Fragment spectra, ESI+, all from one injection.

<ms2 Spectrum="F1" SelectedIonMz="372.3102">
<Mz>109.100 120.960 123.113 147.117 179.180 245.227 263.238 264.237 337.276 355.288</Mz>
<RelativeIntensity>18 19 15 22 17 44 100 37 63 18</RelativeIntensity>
<ion>"C8H13+" "" "" "C11H15+" "C13H23+ loss of C8H19NO4" "C18H29+ loss of C3H13NO4" "C18H31O+ loss of C3H11NO3" "" "C21H37O3+ loss of H2O + NH3" ""</ion>
</ms2>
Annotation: Tentatively the lipid MG 18:2 (C21H38O4, [M+NH4]+). Confidence 0.65. Observed at 7.2 min.

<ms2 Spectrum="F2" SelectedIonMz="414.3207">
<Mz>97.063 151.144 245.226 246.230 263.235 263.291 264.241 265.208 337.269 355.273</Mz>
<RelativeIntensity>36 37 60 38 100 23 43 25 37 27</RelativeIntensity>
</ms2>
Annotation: Best ion formula, uncertain: C23H44NO5+. A better scan would help confirm this. Much of the strong signal is not assigned to this ion. Observed at 7.2 min.

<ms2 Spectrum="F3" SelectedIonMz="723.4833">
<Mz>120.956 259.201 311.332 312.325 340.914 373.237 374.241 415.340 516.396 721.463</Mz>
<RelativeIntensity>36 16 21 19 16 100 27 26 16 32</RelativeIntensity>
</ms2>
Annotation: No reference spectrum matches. Formula candidates: C34H74N2NaO8P2+ 0.18. Observed at 7.3 min.

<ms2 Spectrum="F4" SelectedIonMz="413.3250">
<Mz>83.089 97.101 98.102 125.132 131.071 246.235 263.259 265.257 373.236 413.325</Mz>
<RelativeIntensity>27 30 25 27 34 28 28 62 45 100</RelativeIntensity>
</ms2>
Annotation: Best ion formula, uncertain: C24H45O5+. Another ion of the same compound would help confirm this. Observed at 7.3 min.

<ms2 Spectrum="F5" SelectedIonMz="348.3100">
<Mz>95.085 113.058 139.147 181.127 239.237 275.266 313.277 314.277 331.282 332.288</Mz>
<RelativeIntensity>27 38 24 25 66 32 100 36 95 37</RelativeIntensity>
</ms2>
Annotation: Best ion formula, uncertain: C19H42NO4+. Observed at 7.5 min.

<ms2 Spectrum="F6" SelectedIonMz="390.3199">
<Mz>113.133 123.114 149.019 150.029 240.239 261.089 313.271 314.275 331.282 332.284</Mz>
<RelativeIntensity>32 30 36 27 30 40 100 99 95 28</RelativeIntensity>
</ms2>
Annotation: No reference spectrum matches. Formula: undetermined. Small ions: 113.133 C8H17+. Observed at 7.5 min.

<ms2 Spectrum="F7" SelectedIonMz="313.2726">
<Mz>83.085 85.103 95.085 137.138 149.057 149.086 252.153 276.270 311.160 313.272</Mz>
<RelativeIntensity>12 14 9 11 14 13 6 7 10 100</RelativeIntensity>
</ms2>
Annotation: Best ion formula, uncertain: C19H37O3+. This spectrum alone may not be enough to confirm it. Observed at 7.5 min.

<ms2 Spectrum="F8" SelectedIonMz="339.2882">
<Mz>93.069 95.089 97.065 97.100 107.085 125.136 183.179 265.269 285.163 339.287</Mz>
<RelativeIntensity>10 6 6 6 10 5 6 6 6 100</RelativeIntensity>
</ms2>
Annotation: Best ion formula, uncertain: C21H39O3+. May be an in-source fragment. Observed at 7.5 min.

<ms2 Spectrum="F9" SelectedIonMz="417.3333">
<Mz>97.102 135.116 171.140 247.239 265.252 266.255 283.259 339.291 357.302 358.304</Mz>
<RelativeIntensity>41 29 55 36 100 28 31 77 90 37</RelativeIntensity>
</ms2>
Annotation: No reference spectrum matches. Formula candidates: C22H45N2O5+ 0.43. Small ions: 97.102 C7H13+. Observed at 7.6 min.

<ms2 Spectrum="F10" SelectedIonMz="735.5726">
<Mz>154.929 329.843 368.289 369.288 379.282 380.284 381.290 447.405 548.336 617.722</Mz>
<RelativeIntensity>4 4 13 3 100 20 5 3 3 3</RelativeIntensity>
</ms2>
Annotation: Probably MG 18:1, C21H40O4, as [2M+Na]+. Another ion of the same compound would help confirm this. Confidence 0.85. Observed at 7.7 min.

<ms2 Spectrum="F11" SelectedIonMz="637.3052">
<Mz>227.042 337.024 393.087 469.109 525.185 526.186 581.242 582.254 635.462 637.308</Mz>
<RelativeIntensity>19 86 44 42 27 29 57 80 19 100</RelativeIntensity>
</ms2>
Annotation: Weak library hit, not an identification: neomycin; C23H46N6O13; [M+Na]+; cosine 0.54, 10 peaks. Formula: undetermined. Neutral losses: C4H8 to 581.242. Observed at 7.8 min.

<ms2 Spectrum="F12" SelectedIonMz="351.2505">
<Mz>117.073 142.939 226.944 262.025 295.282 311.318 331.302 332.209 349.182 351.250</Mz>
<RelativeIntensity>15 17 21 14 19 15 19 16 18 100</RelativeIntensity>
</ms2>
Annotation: Ion formula C19H36NaO4+; adduct and structure open. Another ion of the same compound would help confirm this. Much of the strong signal is not assigned to this ion. Observed at 8.1 min.

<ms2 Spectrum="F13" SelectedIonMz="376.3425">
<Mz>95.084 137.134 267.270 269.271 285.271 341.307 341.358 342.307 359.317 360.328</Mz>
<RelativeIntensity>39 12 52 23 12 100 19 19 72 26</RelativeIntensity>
<ion>"C7H11+" "" "C18H35O+ loss of C3H11NO3" "" "" "C21H41O3+ loss of H2O + NH3" "" "" "C21H43O4+ loss of NH3" ""</ion>
</ms2>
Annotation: Best ion formula, uncertain: C21H46NO4+. Confidence 0.80. Observed at 8.1 min.

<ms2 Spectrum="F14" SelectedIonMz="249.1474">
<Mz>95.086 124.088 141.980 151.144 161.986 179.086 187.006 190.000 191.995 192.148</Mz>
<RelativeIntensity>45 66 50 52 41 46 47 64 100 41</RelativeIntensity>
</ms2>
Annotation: Best ion formula, uncertain: C13H22NaO3+. Another ion of the same compound would help confirm this. Much of the strong signal is not assigned to this ion. Observed at 8.1 min.

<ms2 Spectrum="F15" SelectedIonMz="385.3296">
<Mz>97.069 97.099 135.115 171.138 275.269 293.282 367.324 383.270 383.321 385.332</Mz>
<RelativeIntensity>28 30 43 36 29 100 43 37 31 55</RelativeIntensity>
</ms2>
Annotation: Tentatively the lipid MG 20:1 (C23H44O4, [M+H]+). Much of the strong signal is not assigned to this ion. Observed at 8.2 min.

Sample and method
Organism listed for the study: Homo sapiens
Instrument: maXis
Preparation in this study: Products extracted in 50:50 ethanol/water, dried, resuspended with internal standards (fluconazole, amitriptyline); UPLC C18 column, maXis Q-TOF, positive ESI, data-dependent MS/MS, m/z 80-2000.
Material: personal beauty product
Method: UPLC-Q-TOF maXis positive mode
Title: Personal Beauty products used during T0 and T7-T9
Accession: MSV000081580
